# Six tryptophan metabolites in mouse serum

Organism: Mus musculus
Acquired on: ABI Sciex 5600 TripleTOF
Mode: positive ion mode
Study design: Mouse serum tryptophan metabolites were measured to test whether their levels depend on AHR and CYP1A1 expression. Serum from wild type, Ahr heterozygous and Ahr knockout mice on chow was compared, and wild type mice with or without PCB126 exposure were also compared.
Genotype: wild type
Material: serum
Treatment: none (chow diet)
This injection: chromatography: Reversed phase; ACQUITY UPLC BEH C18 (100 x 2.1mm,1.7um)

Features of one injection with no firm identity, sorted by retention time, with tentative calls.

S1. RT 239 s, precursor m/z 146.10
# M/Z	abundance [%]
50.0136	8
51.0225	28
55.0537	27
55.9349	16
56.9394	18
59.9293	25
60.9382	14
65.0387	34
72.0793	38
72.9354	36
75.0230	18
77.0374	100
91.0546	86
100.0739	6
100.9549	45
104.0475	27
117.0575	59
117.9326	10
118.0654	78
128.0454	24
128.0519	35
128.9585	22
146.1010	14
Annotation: Reads as inorganic or metal-containing ion. This scan alone may not settle the call. Estimated probability 0.78.

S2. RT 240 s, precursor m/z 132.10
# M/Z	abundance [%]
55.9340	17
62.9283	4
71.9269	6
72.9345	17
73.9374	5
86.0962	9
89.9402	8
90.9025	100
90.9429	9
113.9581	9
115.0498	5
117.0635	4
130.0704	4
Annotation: Low-mass fragments fit 86.0962 C5H12N+. The spectrum may be mixed.

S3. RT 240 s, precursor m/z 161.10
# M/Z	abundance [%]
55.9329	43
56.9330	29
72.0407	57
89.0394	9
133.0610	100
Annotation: Reads as inorganic or metal-containing ion. This scan alone may not settle the call. Estimated probability 0.78.

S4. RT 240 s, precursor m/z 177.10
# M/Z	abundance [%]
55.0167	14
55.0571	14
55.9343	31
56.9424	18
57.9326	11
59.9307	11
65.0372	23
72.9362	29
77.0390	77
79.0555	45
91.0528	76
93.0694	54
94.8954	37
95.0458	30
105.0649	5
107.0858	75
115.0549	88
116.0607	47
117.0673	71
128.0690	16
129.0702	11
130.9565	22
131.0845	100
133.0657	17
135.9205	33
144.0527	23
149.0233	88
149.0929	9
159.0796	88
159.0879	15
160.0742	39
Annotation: Low-mass fragments fit 107.0858 C8H11+, 93.0694 C7H9+.

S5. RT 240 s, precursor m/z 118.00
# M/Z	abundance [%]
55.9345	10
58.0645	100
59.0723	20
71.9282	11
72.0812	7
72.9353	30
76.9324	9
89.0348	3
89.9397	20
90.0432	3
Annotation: Reads as inorganic or metal-containing ion. This scan alone may not settle the call. Estimated probability 0.78.

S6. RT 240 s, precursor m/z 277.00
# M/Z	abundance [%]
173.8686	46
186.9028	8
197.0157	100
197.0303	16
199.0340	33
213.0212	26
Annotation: Reads as inorganic or metal-containing ion. This scan alone may not settle the call. Estimated probability 0.78.

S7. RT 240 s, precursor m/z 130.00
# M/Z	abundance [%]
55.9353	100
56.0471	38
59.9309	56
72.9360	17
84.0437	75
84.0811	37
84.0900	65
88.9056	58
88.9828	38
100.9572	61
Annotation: Reads as inorganic or metal-containing ion. Estimated probability 0.80.

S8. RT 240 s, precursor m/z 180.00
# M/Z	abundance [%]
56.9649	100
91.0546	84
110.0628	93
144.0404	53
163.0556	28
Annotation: Reads as inorganic or metal-containing ion. This scan alone may not settle the call. Estimated probability 0.78.

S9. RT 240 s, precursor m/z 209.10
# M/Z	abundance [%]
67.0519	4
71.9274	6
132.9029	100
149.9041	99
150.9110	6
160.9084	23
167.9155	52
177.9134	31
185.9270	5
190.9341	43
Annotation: Reads as inorganic or metal-containing ion. Estimated probability 0.80.

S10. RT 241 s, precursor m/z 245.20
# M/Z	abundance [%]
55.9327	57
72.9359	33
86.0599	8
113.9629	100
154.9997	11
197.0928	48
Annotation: Reads as inorganic or metal-containing ion. This scan alone may not settle the call. Estimated probability 0.78.

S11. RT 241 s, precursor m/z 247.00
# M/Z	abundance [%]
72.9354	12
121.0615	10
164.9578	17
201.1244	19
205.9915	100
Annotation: Reads as inorganic or metal-containing ion. This scan alone may not settle the call. Estimated probability 0.78.

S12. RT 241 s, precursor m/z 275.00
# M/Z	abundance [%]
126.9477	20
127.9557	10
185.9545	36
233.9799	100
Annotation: Reads as inorganic or metal-containing ion. This scan alone may not settle the call. Estimated probability 0.78.

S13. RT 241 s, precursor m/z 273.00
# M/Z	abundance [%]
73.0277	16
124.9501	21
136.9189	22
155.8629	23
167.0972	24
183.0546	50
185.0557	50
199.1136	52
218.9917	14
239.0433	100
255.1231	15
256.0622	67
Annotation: Reads as inorganic or metal-containing ion. This scan alone may not settle the call. Estimated probability 0.78.

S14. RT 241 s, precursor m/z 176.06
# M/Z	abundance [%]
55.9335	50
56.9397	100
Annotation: Reads as inorganic or metal-containing ion. This scan alone may not settle the call. Estimated probability 0.78.

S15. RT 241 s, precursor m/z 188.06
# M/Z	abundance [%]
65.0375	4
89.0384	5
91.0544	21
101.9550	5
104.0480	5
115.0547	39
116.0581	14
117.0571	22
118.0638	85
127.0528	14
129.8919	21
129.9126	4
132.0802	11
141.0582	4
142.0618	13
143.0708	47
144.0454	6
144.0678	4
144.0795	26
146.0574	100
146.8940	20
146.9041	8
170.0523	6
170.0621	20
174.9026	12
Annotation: Reads as inorganic or metal-containing ion. This scan alone may not settle the call. Estimated probability 0.78.

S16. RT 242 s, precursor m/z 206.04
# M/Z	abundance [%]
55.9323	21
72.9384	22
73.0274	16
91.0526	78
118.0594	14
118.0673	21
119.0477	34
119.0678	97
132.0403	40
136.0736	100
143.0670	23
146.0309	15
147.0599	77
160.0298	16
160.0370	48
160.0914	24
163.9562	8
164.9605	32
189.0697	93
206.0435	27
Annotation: Reads as siloxane background ion. This scan alone may not settle the call. Estimated probability 0.93.
